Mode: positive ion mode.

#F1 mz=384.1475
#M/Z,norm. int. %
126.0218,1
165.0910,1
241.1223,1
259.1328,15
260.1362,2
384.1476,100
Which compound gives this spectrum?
Formula candidates: C18H26NO6S+, score 0.20. CE 10.

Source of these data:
Species named by the depositors: Homo sapiens
Data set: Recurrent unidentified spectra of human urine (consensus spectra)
